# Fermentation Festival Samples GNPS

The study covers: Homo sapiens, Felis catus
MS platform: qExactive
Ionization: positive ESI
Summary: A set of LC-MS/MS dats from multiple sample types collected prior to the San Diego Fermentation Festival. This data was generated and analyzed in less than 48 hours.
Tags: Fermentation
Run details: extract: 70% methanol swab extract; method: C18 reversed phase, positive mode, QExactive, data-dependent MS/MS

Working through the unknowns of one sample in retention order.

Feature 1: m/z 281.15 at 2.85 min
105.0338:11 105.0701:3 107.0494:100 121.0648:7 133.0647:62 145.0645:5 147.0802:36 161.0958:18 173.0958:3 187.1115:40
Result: Small ions: 121.0648 C8H9O+, 107.0494 C7H7O+. No formula scored well. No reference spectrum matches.

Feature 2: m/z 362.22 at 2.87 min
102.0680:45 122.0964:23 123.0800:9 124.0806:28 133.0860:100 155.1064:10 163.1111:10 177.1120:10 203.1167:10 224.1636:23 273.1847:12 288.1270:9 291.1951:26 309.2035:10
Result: Small ions: 155.1064 C9H15O2+, 133.0860 C6H13O3+, 122.0964 C8H12N+. No formula scored well. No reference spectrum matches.

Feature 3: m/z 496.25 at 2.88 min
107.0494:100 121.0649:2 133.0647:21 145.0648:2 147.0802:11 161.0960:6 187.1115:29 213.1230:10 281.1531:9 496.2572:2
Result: Small ions: 107.0494 C7H7O+. No formula scored well. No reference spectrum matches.

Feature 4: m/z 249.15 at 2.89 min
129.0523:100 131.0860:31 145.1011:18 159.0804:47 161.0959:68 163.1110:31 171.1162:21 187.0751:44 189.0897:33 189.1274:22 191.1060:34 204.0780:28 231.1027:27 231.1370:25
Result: Small ions: 171.1162 C13H15+, 145.1011 C11H13+, 131.0860 C10H11+. No formula scored well. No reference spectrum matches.

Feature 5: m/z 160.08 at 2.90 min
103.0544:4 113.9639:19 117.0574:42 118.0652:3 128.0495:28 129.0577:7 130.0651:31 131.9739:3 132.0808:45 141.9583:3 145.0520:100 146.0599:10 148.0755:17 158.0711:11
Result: No formula scored well. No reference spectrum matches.

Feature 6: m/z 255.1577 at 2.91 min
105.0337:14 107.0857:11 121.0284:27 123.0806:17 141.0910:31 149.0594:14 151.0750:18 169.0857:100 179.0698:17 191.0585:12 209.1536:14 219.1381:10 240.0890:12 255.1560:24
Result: Small ions: 141.0910 C8H13O2+, 123.0806 C8H11O+, 107.0857 C8H11+. No formula scored well. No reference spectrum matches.

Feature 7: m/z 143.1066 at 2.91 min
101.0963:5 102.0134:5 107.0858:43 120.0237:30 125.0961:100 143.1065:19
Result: Small ions: 125.0961 C8H13O+, 101.0963 C6H13O+. No formula scored well. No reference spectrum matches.

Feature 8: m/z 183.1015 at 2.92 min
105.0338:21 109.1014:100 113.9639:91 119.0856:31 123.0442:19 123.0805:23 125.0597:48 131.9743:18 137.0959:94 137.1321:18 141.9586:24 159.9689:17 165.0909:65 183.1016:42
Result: Small ions: 137.0959 C9H13O+, 125.0597 C7H9O2+, 123.0805 C8H11O+, 123.0442 C7H7O2+, 119.0856 C9H11+, 109.1014 C8H13+. No formula scored well. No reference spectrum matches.

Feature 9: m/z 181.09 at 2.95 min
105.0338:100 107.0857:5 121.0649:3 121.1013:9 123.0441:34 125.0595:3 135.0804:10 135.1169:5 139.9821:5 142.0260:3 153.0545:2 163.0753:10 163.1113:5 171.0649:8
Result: No formula scored well. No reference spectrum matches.

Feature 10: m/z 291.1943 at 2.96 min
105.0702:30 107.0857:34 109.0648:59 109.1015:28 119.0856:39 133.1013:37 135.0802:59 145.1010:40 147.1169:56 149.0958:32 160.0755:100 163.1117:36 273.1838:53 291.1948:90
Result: Small ions: 163.1117 C11H15O+, 149.0958 C10H13O+, 147.1169 C11H15+, 145.1010 C11H13+, 135.0802 C9H11O+, 133.1013 C10H13+, 119.0856 C9H11+, 109.1015 C8H13+, 109.0648 C7H9O+, 107.0857 C8H11+, 105.0702 C8H9+. No formula scored well. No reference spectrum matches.

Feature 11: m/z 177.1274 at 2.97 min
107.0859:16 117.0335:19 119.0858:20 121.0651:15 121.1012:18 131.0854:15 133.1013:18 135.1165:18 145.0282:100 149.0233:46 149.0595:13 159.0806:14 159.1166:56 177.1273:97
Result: Small ions: 159.1166 C12H15+, 135.1165 C10H15+, 133.1013 C10H13+, 131.0854 C10H11+, 121.0651 C8H9O+, 119.0858 C9H11+, 107.0859 C8H11+. No formula scored well. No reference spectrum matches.

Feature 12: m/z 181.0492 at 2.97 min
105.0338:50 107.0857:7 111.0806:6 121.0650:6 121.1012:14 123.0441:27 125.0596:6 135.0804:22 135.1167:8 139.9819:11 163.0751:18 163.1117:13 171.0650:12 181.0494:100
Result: Small ions: 125.0596 C7H9O2+, 123.0441 C7H7O2+, 121.0650 C8H9O+. No formula scored well. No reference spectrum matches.

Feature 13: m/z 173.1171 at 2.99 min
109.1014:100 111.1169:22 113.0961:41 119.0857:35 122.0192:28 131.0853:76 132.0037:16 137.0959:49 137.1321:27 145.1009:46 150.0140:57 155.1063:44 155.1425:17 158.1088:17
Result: Small ions: 155.1063 C9H15O2+, 113.0961 C7H13O+, 111.1169 C8H15+, 109.1014 C8H13+. No formula scored well. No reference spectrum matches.

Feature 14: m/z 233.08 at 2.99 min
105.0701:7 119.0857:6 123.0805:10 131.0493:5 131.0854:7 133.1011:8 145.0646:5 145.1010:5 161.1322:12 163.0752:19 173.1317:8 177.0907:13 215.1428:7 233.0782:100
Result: Small ions: 145.1010 C11H13+, 133.1011 C10H13+, 131.0854 C10H11+, 123.0805 C8H11O+, 119.0857 C9H11+, 105.0701 C8H9+. No formula scored well. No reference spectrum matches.

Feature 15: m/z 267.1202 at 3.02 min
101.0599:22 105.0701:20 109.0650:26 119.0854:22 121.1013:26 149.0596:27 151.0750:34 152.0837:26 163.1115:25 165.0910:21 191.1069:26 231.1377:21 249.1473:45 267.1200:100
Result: Small ions: 109.0650 C7H9O+, 105.0701 C8H9+, 101.0599 C5H9O2+. No formula scored well. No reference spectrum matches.
